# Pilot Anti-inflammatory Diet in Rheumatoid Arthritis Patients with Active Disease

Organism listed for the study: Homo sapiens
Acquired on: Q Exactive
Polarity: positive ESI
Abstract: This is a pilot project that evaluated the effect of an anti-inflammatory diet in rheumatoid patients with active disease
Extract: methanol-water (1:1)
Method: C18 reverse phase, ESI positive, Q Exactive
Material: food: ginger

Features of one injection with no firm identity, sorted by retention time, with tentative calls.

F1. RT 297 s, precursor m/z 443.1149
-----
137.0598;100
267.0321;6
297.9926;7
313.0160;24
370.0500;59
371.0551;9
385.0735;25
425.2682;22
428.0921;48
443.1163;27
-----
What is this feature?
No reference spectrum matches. Tentative formulas, best first: C14H23N2O14+ (83% of fragment height).

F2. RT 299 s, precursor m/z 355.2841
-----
81.0704;21 (C6H9+)
95.0862;22 (C7H11+)
137.0598;100
147.0440;19
153.0548;35 (C8H9O3+)
179.0702;39
183.0807;18
215.1068;48
245.2257;16
337.1766;23
-----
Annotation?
Likely formula C21H38O4 ([M+H]+, ion C21H39O4+). Estimated probability 0.92.

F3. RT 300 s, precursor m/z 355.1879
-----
81.0705;9 (C6H9+)
95.0861;8 (C7H11+)
137.0598;50
153.0545;19 (C8H9O3+)
177.0914;8 (C11H13O2+)
179.0702;18 (C10H11O3+)
183.0812;10 (C13H11O+)
215.1068;21 (C14H15O2+)
337.1773;10 (C20H26NaO3+)
355.1890;100 (C20H28NaO4+ precursor)
-----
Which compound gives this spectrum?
Ion formula probably C20H28NaO4+. Estimated probability 0.81.

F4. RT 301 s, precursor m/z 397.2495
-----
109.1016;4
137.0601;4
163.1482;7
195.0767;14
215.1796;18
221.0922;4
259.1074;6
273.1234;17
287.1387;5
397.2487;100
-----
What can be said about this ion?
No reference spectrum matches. Tentative formulas, best first: C24H33N2O3+ (92% of fragment height). Top candidate: [M+H]+ of C24H32N2O3. If C24H33N2O3+: peaks explained: 287.1387 C16H19N2O3+, 273.1234 C15H17N2O3+, 259.1074 C14H15N2O3+, 221.0922 C11H13N2O3+, 215.1796 C16H23+, 195.0767 C9H11N2O3+, 163.1482 C12H19+, 109.1016 C8H13+.

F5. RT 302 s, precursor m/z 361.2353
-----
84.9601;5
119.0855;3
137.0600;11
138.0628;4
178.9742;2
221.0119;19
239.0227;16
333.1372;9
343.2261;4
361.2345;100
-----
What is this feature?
Ion formula probably C20H34NaO4+. Another ion of the same compound would help confirm this.

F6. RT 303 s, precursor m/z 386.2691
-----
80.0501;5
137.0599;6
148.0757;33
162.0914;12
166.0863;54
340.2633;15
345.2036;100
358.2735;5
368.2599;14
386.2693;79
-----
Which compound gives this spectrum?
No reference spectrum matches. Formula: undetermined. Neutral losses: H2O to 368.2599, CH2O2 to 340.2633. By mass alone: 80.0501 C5H6N+.

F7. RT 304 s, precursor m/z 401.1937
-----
57.0707;11 (C4H9+)
127.1121;4 (C8H15O+)
137.0598;100
159.0421;4 (C8H8NaO2+)
163.0754;11 (C10H11O2+)
175.0756;4 (C11H11O2+)
189.0910;7 (C12H13O2+)
341.1721;9 (C19H26NaO4+)
401.1929;84 (C21H30NaO6+ precursor)
-----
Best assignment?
Likely formula C21H30O6 ([M+Na]+, ion C21H30NaO6+). Estimated probability 0.77.

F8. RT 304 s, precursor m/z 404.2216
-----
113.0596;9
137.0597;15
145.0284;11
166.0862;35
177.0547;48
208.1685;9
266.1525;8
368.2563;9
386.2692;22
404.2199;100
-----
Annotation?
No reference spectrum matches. Formula: undetermined. By mass alone: 113.0596 C6H9O2+.

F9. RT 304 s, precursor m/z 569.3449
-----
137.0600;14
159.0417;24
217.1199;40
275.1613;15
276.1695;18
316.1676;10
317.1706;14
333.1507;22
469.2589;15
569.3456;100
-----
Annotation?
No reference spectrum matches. Formula: undetermined.

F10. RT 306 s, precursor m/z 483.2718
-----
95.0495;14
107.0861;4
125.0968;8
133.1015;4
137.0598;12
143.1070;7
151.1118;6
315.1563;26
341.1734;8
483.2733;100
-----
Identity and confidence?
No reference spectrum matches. Tentative formulas, best first: C22H44O9P+ (78% of fragment height). Top candidate: [M+H]+ of C22H43O9P. If C22H44O9P+: fragments: 341.1734 C14H30O7P+, 315.1563 C12H28O7P+, 151.1118 C10H15O+, 143.1070 C8H15O2+, 133.1015 C10H13+, 125.0968 C8H13O+, 107.0861 C8H11+, 95.0495 C6H7O+.

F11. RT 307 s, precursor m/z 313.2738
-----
57.0344;14 (C3H5O+)
57.0707;45 (C4H9+)
69.0706;11 (C5H9+)
71.0863;40 (C5H11+)
81.0705;13 (C6H9+)
83.0862;14 (C6H11+)
85.1018;23 (C6H13+)
95.0861;24 (C7H11+)
149.0597;13
313.2738;100 (C19H37O3+ precursor)
-----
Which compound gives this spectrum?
Probably MG 16:0, C19H38O4, as [M+H-H2O]+. Estimated probability 0.83.

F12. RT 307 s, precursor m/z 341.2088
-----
123.0443;9 (C7H7O2+)
137.0598;16
163.0757;8 (C10H11O2+)
177.0907;3 (C11H13O2+)
179.0705;5 (C10H11O3+)
205.0859;4 (C12H13O3+)
256.2057;5
257.2092;4
300.1655;13
341.2086;100 (C20H30NaO3+ precursor)
-----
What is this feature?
Ion formula probably C20H30NaO3+. Estimated probability 0.57.

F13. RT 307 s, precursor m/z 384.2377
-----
109.1017;7 (C8H13+)
137.0601;16
138.0633;4
151.0755;100 (C9H11O2+)
177.0912;93 (C11H13O2+)
191.1068;16 (C12H15O2+)
247.1691;39 (C16H23O2+)
307.1913;6 (C18H27O4+)
-----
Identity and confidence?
Ion formula probably C20H34NO6+. Estimated probability 0.55.

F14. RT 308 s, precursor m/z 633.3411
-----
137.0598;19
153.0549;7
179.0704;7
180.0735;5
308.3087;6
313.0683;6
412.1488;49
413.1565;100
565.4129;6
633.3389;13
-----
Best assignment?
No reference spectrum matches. Formula: undetermined. By mass alone: 153.0549 C8H9O3+.

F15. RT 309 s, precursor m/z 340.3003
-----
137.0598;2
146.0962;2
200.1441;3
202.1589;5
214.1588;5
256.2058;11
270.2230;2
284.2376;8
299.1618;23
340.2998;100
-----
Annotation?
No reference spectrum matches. Formula: undetermined. Neutral losses: C4H8 to 284.2376. By mass alone: 146.0962 C10H12N+.

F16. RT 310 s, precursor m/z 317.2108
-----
71.0863;13 (C5H11+)
95.0860;6 (C7H11+)
99.0809;14 (C6H11O+)
137.0598;100
177.0908;8 (C11H13O2+)
235.0971;7
296.1534;38
297.1565;6
299.1992;12
317.2100;32 (C20H29O3+ precursor)
-----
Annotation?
Likely formula C20H28O3 ([M+H]+, ion C20H29O3+). Estimated probability 0.82.

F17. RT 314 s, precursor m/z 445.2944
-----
71.0862;10 (C5H11+)
99.0810;12 (C6H11O+)
109.1018;11 (C8H13+)
137.0598;100
163.0754;6 (C10H11O2+)
177.0907;5 (C11H13O2+)
179.0708;8 (C10H11O3+)
225.1096;12
427.2773;5
445.2940;39 (C27H41O5+ precursor)
-----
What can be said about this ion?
Ion formula probably C27H41O5+. Estimated probability 0.83.

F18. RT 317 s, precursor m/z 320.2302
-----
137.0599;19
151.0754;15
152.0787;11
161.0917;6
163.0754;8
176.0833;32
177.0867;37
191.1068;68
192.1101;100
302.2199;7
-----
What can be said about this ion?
Ion formula probably C20H31O3+. The selected precursor is its M+1 isotope peak.

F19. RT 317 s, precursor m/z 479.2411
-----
95.0497;100 (C6H7O+)
137.0598;18
189.0888;57 (C10H14NaO2+)
313.1410;34 (C17H22NaO4+)
479.2394;81 (C27H36NaO6+ precursor)
-----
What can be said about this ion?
Ion formula probably C27H36NaO6+. Estimated probability 0.55.

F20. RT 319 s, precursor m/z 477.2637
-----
93.0704;8 (C7H9+)
95.0501;5 (C6H7O+)
107.0495;57 (C7H7O+)
107.0861;9 (C8H11+)
135.1170;21 (C10H15+)
137.0598;100
163.0755;7 (C10H11O2+)
179.0708;8 (C10H11O3+)
477.2657;6 (C30H37O5+ precursor)
-----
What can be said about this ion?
Ion formula probably C30H37O5+. Estimated probability 0.63.

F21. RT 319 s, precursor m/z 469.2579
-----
137.0598;54
249.1111;17
269.1172;100 (C17H17O3+)
279.1017;33 (C18H15O3+)
293.1189;12
311.1275;95 (C19H19O4+)
321.1125;11
353.1392;16 (C21H21O5+)
369.1673;10
451.2454;22
-----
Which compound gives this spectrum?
Ion formula probably C28H37O6+. Estimated probability 0.55.

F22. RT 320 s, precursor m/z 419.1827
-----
81.0706;19 (C6H9+)
95.0863;24 (C7H11+)
98.9849;24 (C2H4KO2+)
109.1020;16 (C8H13+)
137.0600;100
155.0106;25 (C5H8KO3+)
261.1488;16 (C16H21O3+)
264.2409;16
275.1626;18
419.1834;41 (C21H32KO6+ precursor)
-----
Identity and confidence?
Tentatively Diacetoxy-6-gingerdiol, CCCCCC(CC(CCc1ccc(O)c(OC)c1)OC(C)=O)OC(C)=O or a related isomer (C21H32O6, [M+K]+). Another ion of the same compound would help confirm this. Estimated probability 0.54.

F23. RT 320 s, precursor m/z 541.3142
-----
69.0706;5 (C5H9+)
104.1075;3
129.9158;2
137.0596;9
155.0678;16 (C6H12NaO3+)
179.0699;2 (C10H11O3+)
321.1311;2 (C15H22NaO6+)
329.2621;2
409.2349;36 (C24H34NaO4+)
541.3145;100 (C30H46NaO7+ precursor)
-----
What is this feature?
Ion formula probably C30H46NaO7+. Estimated probability 0.74.

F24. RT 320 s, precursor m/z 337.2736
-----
55.0550;15 (C4H7+)
67.0550;36 (C5H7+)
69.0706;22 (C5H9+)
81.0705;51 (C6H9+)
83.0861;23 (C6H11+)
93.0704;15 (C7H9+)
95.0860;51 (C7H11+)
109.1015;31 (C8H13+)
123.1170;14 (C9H15+)
337.2736;100 (C21H37O3+ precursor)
-----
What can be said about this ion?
A weak lead: MG 18:2, C21H38O4, [M+H-H2O]+. Estimated probability 0.59.

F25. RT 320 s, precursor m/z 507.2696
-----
93.0704;7 (C7H9+)
107.0859;8 (C8H11+)
135.1170;17 (C10H15+)
137.0598;100
179.0703;11 (C10H11O3+)
-----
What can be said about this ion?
Probably LPG 16:0, C22H45O9P, as [M+Na]+. This scan alone may not settle the call. Estimated probability 0.86.

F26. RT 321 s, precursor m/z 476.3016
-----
95.0496;100 (C6H7O+)
131.0858;8 (C10H11+)
137.0597;12
149.0962;13 (C10H13O+)
-----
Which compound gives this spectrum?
Ion formula probably C27H42NO6+. Estimated probability 0.66.

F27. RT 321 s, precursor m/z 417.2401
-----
67.0549;19 (C5H7+)
81.0705;33 (C6H9+)
95.0860;37 (C7H11+)
98.9846;39 (H4O4P+)
109.1016;30 (C8H13+)
121.1016;11 (C9H13+)
123.1170;14 (C9H15+)
155.0104;100 (C3H8O5P+)
245.2266;18 (C18H29+)
263.2370;44 (C18H31O+)
-----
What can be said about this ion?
Ion formula probably C21H38O6P+. Estimated probability 0.64.
Chance of each structure for C21H37O6P [M+H]+: CPA(18:2(9Z,12Z)/0:0), CCCCCC=CCC=CCCCCCCCC(=O)OCC1COP(=O)(O)O1 43%; not listed 57%

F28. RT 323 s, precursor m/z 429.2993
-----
81.0706;14 (C6H9+)
97.1018;14 (C7H13+)
131.0493;31 (C9H7O+)
135.1171;52 (C10H15+)
137.0598;100
163.0755;98 (C10H11O2+)
177.0910;14 (C11H13O2+)
189.0550;28 (C11H9O3+)
271.1696;18 (C18H23O2+)
429.3033;31 (C27H41O4+ precursor)
-----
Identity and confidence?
Ion formula probably C27H41O4+. Estimated probability 0.89.

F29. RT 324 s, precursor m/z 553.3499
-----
109.0268;5 (C4H6NaO2+)
137.0599;8
159.0418;52 (C8H8NaO2+)
259.1673;9 (C15H24NaO2+)
316.1647;37 (C17H25NaO4+•)
317.1723;31 (C17H26NaO4+)
355.1902;5 (C22H27O4+)
371.2198;3 (C21H32NaO4+)
453.2629;9 (C26H38NaO5+)
553.3514;100 (C32H50NaO6+ precursor)
-----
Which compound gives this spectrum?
Ion formula probably C32H50NaO6+. Estimated probability 0.70.

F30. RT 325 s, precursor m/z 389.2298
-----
81.0704;10 (C6H9+)
95.0497;10 (C6H7O+)
95.0860;9 (C7H11+)
105.0704;8 (C8H9+)
137.0600;56
138.0632;8
167.0709;9 (C9H11O3+)
179.0703;16 (C10H11O3+)
193.0864;10 (C11H13O3+)
389.2288;100 (C21H34NaO5+ precursor)
-----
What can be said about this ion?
Ion formula probably C21H34NaO5+. Estimated probability 0.65.

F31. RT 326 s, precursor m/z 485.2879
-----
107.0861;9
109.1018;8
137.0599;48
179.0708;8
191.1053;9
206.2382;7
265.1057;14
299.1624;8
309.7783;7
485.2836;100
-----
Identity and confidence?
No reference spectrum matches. Tentative formulas, best first: C27H42NaO6+ (84% of fragment height). By mass alone: 109.1018 C8H13+, 107.0861 C8H11+.

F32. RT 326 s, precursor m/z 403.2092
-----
81.0705;2 (C6H9+)
131.0494;3 (C9H7O+)
137.0599;35
159.0418;5 (C8H8NaO2+)
163.0755;21 (C10H11O2+)
177.0911;6 (C11H13O2+)
261.1851;7 (C17H25O2+)
283.1669;4 (C17H24NaO2+)
343.1879;10 (C19H28NaO4+)
403.2094;100 (C21H32NaO6+ precursor)
-----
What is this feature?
[M+Na]+ of C21H32O6; probably Diacetoxy-6-gingerdiol, CCCCCC(CC(CCc1ccc(O)c(OC)c1)OC(C)=O)OC(C)=O or a near isomer. Estimated probability 0.75.
Chance of each structure for C21H32O6 [M+Na]+: Diacetoxy-6-gingerdiol, CCCCCC(CC(CCc1ccc(O)c(OC)c1)OC(C)=O)OC(C)=O 75%; not listed 25%

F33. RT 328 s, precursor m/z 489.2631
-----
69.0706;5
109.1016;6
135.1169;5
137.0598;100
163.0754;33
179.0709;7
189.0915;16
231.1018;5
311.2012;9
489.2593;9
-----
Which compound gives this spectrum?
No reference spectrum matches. Tentative formulas, best first: C31H37O5+ (97% of fragment height); C23H41N2O7S+ (97% of fragment height). If C31H37O5+: fragments: 311.2012 C21H27O2+, 231.1018 C14H15O3+, 189.0915 C12H13O2+, 179.0709 C10H11O3+, 163.0754 C10H11O2+, 135.1169 C10H15+, 109.1016 C8H13+, 69.0706 C5H9+.

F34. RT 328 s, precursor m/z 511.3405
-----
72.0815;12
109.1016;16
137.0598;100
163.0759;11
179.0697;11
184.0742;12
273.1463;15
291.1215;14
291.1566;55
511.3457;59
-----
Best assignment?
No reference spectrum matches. Formula: undetermined. By mass alone: 109.1016 C8H13+, 72.0815 C4H10N+.
